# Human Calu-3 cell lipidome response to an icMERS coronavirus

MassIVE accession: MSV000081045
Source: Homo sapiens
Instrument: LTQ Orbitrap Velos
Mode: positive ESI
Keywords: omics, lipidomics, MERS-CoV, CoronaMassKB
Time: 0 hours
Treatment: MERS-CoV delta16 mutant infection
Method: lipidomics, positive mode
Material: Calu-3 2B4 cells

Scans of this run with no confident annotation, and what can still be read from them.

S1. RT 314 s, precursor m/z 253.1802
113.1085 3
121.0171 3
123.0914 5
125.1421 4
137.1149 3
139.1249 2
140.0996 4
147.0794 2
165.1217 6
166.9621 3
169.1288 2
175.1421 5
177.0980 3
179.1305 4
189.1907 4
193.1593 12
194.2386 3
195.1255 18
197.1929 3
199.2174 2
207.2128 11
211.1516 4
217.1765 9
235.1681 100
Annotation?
Composition C15H25O3+; not identified further. A better scan would help confirm this.

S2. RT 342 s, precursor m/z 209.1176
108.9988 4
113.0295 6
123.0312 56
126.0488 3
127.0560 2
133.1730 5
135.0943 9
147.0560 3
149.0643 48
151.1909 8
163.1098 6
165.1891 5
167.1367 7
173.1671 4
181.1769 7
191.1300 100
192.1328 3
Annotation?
Composition C12H17O3+; not identified further. A better scan would help confirm this. Some main peaks are unassigned, so the spectrum may be mixed.

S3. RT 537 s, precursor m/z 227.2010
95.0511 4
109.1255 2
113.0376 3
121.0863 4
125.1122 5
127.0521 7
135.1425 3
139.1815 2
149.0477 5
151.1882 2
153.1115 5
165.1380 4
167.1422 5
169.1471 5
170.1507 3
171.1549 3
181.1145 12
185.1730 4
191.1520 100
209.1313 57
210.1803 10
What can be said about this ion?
Ion formula probably C14H27O2+. A better scan would help confirm this. Some main peaks are unassigned, so the spectrum may be mixed.

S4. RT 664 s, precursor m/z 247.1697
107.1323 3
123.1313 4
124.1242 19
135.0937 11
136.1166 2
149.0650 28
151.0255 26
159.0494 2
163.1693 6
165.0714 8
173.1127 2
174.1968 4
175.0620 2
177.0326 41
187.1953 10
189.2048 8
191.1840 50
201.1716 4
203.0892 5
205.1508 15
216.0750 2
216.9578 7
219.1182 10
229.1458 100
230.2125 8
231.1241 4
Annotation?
Composition C16H23O2+; not identified further. A better scan would help confirm this. Some main peaks are unassigned, so the spectrum may be mixed.

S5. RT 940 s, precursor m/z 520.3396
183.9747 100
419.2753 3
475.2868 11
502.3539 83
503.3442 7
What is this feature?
Ion formula probably C26H51NO7P+. This ion alone may not settle the call. Some main peaks are unassigned, so the spectrum may be mixed.

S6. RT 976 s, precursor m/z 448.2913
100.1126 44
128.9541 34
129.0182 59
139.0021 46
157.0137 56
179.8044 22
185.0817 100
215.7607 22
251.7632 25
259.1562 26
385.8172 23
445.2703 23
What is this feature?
Ion formula probably C22H42NO8+. (p = 0.64).
Fragment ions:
185.0817 C9H13O4+
157.0137 C6H5O5+
129.0182 C5H5O4+
100.1126 C6H14N+

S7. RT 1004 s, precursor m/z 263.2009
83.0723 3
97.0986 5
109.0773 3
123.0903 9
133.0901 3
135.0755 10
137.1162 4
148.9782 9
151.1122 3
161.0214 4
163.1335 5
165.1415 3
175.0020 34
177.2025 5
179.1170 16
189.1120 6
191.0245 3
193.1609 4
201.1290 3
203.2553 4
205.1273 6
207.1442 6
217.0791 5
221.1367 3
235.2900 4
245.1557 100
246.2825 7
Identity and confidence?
Composition C17H27O2+; not identified further. A better scan would help confirm this. Some main peaks are unassigned, so the spectrum may be mixed.

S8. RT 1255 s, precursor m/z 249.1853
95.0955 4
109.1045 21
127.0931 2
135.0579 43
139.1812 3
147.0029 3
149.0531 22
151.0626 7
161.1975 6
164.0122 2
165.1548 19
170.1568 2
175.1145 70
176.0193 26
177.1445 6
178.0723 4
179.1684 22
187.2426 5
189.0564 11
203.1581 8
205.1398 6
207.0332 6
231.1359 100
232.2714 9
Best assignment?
Composition C16H25O2+; not identified further. A better scan would help confirm this. Some main peaks are unassigned, so the spectrum may be mixed.

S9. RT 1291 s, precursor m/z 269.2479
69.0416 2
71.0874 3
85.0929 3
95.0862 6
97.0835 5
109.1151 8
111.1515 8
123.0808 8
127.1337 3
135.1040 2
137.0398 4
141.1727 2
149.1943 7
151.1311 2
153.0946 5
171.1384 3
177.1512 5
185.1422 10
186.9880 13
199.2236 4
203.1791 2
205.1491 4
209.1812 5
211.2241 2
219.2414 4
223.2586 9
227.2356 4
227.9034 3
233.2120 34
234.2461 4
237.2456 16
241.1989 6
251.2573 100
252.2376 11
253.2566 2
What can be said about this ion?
Ion formula probably C17H33O2+. This ion alone may not settle the call. Some main peaks are unassigned, so the spectrum may be mixed.

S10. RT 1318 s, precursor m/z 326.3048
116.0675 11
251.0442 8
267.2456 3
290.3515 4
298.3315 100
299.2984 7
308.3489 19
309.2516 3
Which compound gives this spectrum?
Ion formula probably C20H40NO2+. Some main peaks are unassigned, so the spectrum may be mixed.

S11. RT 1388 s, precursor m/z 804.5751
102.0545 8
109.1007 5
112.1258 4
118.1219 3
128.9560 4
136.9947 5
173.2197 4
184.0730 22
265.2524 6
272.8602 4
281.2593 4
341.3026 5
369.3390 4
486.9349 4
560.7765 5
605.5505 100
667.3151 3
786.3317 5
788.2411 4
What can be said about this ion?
C43H83NO10P+; most likely C43H82NO10P as [M+H]+. No structure assigned. Likely class: Glycerophospholipids. A better scan would help confirm this. (p = 0.90).
Chance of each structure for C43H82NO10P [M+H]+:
CCCCCCCCC=CCCCCCCCC(=O)OC(COC(=O)CCCCCCCCCCCCCCCCC)COP(=O)(O)OCCNCC(=O)O 28%
PT(18:0/18:1(9Z)), CCCCCCCCC=CCCCCCCCC(=O)OC(COC(=O)CCCCCCCCCCCCCCCCC)COP(=O)(O)OC(C)C(N)C(=O)O 10%
CCCCCCCCC=CCCCCCCCC(=O)OC(COC(=O)CCCCCCCCCCCCCCCCC)COP(=O)(O)OCC(NC)C(=O)O 3%
none of these 59%
Fragment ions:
605.5505 C39H73O4+ loss of C4H10NO6P
265.2524 C18H33O+
184.0730 C5H15NO4P+
109.1007 C8H13+
102.0545 C4H8NO2+

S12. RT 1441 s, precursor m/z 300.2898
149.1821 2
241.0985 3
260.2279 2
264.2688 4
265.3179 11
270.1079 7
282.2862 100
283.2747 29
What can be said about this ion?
Composition C18H38NO2+; not identified further. Some main peaks are unassigned, so the spectrum may be mixed.

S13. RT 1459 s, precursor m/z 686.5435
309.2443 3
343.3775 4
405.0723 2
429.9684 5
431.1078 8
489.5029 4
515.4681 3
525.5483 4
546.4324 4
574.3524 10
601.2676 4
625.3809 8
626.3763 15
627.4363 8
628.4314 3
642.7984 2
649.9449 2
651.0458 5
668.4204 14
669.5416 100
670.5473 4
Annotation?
Ion formula probably C35H76NO11+. A better scan would help confirm this.

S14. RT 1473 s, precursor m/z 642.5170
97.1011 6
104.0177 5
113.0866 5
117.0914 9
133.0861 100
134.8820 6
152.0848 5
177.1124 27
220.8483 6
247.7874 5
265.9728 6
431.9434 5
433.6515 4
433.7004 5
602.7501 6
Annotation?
Fragments with one fitting formula: 133.0861 C6H13O3+, 117.0914 C6H13O2+, 97.1011 C7H13+. No confident formula. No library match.

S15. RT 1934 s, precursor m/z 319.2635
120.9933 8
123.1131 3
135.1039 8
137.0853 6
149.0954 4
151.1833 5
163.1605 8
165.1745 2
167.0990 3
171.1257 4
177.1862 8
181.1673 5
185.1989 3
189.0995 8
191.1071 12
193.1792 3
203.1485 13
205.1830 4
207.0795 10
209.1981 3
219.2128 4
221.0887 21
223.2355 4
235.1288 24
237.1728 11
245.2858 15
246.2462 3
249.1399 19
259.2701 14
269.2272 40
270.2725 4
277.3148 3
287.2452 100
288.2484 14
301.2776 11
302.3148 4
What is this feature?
Ion formula probably C21H35O2+. Some main peaks are unassigned, so the spectrum may be mixed.

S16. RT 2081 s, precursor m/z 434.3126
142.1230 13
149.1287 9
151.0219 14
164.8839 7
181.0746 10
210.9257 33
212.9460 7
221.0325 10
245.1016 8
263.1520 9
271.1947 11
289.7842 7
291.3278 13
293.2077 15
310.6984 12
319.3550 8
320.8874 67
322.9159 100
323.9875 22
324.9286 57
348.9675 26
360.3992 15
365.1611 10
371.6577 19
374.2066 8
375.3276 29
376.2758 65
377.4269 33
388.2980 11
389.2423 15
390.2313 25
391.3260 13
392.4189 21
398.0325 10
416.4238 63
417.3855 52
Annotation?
Fragments with one fitting formula: 149.1287 C6H17N2O2+, 142.1230 C8H16NO+. No confident formula. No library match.
